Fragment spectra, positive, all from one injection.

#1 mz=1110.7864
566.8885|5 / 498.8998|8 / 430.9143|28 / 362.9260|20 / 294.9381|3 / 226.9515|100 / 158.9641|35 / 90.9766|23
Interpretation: Likely salt cluster ion: C16H12O28F6Na15+. tR 0.6 min.

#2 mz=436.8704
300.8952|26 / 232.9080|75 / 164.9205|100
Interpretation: Likely inorganic or metal-containing ion. tR 0.7 min.

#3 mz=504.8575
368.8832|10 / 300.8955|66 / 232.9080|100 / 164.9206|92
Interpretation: Likely inorganic or metal-containing ion. tR 0.7 min.

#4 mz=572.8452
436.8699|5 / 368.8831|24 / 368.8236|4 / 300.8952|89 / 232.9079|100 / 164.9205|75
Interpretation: Likely inorganic or metal-containing ion. tR 0.7 min.

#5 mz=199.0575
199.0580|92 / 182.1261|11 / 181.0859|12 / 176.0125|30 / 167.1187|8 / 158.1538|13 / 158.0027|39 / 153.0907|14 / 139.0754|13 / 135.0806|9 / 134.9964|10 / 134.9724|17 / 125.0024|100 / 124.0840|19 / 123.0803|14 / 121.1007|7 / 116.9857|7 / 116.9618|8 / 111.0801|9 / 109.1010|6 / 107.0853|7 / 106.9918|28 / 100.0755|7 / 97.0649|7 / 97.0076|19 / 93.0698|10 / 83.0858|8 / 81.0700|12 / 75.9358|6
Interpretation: Small ions: 97.0649 C6H9O+. tR 2.5 min.

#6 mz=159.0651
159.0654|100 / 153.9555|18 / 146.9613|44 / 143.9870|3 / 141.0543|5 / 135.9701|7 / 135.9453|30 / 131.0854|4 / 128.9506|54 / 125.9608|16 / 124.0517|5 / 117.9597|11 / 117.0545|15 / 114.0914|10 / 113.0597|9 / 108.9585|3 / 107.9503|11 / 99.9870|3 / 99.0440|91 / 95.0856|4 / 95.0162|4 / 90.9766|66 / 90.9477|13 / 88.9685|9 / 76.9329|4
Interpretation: Tentative composition C7H11O4+. Much of the strong signal is not assigned to this ion. tR 2.5 min.

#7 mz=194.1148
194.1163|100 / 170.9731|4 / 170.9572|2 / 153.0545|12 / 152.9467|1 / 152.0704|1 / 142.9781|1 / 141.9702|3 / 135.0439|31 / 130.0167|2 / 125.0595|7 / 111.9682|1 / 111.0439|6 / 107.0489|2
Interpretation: Ion formula C9H17NNaO2+; adduct and structure open. Another ion of the same compound would help confirm this. tR 4.3 min.

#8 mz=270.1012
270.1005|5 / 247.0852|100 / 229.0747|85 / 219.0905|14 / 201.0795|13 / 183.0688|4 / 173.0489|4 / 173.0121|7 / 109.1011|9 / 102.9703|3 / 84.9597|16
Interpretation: Likely metal adduct ion. tR 4.4 min.

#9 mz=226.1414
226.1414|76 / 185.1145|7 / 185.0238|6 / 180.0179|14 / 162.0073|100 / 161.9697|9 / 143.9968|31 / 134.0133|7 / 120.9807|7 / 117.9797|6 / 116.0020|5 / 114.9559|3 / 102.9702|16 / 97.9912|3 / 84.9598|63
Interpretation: Tentative composition C10H21NNaO3+. Another ion of the same compound would help confirm this. Much of the strong signal is not assigned to this ion. tR 4.8 min.

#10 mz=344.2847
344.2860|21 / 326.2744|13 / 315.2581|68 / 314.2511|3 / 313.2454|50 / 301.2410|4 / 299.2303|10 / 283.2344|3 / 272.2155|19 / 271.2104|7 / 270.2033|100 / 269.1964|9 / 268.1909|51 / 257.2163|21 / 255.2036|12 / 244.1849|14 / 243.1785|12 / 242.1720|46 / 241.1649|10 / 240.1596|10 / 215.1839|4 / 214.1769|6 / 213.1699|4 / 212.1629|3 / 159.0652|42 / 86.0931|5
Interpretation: Mass differences fit H2O to 326.2744. tR 5.0 min.

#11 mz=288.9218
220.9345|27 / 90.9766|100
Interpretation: Likely inorganic or metal-containing ion. This scan alone may not settle the call. tR 6.0 min.

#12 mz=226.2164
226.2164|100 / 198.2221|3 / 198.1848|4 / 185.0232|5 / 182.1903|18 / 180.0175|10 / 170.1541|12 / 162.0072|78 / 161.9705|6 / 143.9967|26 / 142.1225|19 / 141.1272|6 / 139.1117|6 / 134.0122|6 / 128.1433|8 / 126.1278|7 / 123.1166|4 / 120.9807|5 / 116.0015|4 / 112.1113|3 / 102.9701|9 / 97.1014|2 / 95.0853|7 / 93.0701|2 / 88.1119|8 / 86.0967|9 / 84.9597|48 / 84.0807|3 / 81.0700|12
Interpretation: Tentative composition C14H28NO+. The call may need more than this one scan. tR 6.3 min.

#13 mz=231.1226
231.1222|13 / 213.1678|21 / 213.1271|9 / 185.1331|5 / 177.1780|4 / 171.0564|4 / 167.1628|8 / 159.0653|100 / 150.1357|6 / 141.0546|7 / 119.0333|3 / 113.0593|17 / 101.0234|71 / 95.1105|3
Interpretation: Tentative composition C11H19O5+. tR 6.7 min.

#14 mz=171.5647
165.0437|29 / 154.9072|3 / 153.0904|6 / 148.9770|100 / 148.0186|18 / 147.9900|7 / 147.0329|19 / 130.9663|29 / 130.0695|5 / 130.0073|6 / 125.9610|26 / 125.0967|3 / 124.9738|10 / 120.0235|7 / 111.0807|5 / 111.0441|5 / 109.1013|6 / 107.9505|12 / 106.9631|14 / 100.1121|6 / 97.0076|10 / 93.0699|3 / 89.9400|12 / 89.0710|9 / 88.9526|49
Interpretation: Unknown. tR 6.7 min.

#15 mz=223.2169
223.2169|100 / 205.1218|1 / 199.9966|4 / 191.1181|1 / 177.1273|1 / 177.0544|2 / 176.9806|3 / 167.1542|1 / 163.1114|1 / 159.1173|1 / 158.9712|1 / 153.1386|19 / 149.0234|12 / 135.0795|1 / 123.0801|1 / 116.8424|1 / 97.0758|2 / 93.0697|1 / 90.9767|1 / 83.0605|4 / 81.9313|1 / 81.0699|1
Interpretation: Ion C14H27N2+, likely [M+H]+ of C14H26N2; structure open. tR 6.8 min.

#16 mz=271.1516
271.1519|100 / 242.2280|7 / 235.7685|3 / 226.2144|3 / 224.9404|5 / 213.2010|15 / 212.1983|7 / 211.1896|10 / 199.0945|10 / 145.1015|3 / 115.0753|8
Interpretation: Tentative composition C12H24NaO5+. This scan alone may not settle the call. tR 6.8 min.

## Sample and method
Source given for the study: environmental samples
Acquired on: Q Exactive
Run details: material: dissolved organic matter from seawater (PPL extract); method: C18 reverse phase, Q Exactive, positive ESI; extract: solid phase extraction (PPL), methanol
Title: Lab ETNP 2017 and 2018
